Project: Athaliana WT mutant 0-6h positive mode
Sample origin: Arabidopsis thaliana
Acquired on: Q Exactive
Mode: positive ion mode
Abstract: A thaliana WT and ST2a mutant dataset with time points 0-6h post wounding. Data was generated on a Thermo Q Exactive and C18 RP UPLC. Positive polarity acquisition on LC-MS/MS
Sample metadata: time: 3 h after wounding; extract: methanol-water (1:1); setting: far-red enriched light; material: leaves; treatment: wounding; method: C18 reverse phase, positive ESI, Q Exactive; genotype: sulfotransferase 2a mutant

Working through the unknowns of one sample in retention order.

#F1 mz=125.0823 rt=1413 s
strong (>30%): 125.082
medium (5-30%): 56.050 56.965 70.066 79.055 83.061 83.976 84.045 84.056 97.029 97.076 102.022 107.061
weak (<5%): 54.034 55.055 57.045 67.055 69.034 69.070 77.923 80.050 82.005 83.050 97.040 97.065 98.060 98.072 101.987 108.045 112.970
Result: Composition C5H9N4+; not identified further.

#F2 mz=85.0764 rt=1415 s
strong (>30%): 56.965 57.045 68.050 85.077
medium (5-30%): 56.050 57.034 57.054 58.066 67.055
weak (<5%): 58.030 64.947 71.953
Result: Likely formula C4H8N2 ([M+H]+, ion C4H9N2+).
Assigned peaks: 56.050 C3H6N+; 57.045 C2H5N2+; 58.066 C3H8N+; 68.050 C4H6N+; 85.077 C4H9N2+ precursor

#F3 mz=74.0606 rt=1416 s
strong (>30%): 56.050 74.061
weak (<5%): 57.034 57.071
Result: Ion formula probably C3H8NO+.
Assigned peaks: 56.050 C3H6N+; 57.034 C3H5O+; 74.061 C3H8NO+ precursor
Chance of each structure for C3H7NO [M+H]+: 2-aminoprop-2-en-1-ol, C=C(N)CO 0.15; N-Methylacetamide, CNC(C)=O 0.11; Propanamide, CCC(N)=O 0.09; 3-aminoprop-2-en-1-ol, NC=CCO 0.08; Aminoacetone, CC(=O)CN 0.07; other 0.50
